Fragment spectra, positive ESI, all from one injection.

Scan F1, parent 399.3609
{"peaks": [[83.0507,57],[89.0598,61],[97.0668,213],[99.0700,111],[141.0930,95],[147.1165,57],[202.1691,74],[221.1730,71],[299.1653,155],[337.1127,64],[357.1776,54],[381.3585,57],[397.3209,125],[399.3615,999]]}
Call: Composition C28H47O+; not identified further. This scan alone may not settle the call. tR 9.6 min.

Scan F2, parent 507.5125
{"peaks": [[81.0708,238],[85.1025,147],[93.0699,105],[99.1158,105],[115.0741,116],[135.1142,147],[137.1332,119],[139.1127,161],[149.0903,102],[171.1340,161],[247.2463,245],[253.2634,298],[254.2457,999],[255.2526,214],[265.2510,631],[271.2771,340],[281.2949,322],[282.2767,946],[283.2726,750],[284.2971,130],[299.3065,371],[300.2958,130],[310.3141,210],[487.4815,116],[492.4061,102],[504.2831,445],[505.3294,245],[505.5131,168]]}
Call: Composition C34H67O2+; not identified further. This scan alone may not settle the call. Some main peaks are unassigned, so the spectrum may be mixed. tR 9.7 min.

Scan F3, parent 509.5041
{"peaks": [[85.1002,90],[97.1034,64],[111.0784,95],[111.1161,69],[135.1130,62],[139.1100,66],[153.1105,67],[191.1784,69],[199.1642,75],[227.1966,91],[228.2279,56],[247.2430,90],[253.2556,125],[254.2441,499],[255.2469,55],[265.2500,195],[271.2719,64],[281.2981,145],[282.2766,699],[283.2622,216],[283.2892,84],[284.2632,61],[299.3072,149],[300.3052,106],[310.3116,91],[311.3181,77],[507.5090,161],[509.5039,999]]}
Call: Best ion formula, uncertain: C32H65N2O2+. This scan alone may not settle the call. tR 9.7 min.

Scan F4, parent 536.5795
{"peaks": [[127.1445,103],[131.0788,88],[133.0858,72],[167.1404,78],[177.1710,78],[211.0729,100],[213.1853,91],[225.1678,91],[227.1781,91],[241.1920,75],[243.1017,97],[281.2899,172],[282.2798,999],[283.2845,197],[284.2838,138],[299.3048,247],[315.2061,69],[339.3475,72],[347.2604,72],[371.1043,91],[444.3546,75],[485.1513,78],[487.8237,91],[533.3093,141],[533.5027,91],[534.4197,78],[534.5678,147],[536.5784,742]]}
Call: Best ion formula, uncertain: C36H74NO+. This scan alone may not settle the call. tR 9.7 min.

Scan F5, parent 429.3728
{"peaks": [[85.1002,19],[135.0798,16],[136.0848,17],[137.0947,23],[138.0986,20],[149.0965,65,"C10H13O+"],[161.0617,24],[163.1095,67],[164.0830,41],[165.0905,494,"C10H13O2+"],[166.0950,42],[175.1090,23],[177.0894,29],[177.1268,21,"C12H17O+"],[187.1099,37],[191.1050,27],[203.1086,16],[205.1231,74,"C13H17O2+"],[206.1236,20],[219.1376,28,"C14H19O2+"],[220.1378,23],[261.1795,21],[275.1960,28],[303.2349,16],[315.3109,16],[345.2792,16],[427.3023,72],[429.3721,999,"precursor"]]}
Call: Composition C29H49O2+; not identified further. This scan alone may not settle the call. Confidence 0.96. tR 9.7 min.

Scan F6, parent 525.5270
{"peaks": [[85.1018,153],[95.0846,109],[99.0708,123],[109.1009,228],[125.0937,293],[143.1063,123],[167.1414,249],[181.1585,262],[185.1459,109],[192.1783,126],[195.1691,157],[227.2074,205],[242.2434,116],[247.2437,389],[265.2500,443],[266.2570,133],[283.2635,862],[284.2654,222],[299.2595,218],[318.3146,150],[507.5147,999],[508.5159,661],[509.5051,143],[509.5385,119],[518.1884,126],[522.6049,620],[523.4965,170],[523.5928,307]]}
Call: Best ion formula, uncertain: C34H69O3+. This scan alone may not settle the call. tR 9.7 min.

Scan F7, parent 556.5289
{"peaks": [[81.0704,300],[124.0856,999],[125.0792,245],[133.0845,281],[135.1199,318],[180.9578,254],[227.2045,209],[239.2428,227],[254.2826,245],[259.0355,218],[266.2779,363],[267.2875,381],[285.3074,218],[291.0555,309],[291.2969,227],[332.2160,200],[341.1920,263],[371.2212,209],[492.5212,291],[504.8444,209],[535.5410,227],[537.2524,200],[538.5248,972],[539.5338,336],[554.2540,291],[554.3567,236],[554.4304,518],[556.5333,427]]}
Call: Best ion formula, uncertain: C34H70NO4+. Some main peaks are unassigned, so the spectrum may be mixed. tR 9.8 min.

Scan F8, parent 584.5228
{"peaks": [[149.1298,94],[163.0933,64],[205.1117,78],[217.0939,75],[240.9797,62],[252.2687,195,"C17H34N+"],[253.2736,80],[254.2501,104],[270.2813,145],[280.3001,67,"C19H38N+"],[282.2749,75],[283.2476,78],[308.3022,91],[357.1949,75],[422.3791,75],[516.2074,64],[524.4384,75],[524.5018,999,"C33H66NO3+"],[525.5138,195],[547.4688,70],[552.3679,75],[557.9859,78],[565.4301,99],[566.5220,126],[567.5247,115],[581.2845,75],[582.3782,115],[584.5247,579,"precursor"]]}
Call: A weak lead: Cer 35:1;O4, C35H69NO5, [M+H]+. Confidence 0.58. tR 9.8 min.

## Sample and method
Organism or sample type: Homo sapiens
Instrument: maXis impact HD
Sample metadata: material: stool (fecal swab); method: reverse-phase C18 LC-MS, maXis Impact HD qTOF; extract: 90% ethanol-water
Data set: American Gut Phase 1 - Metabolomics
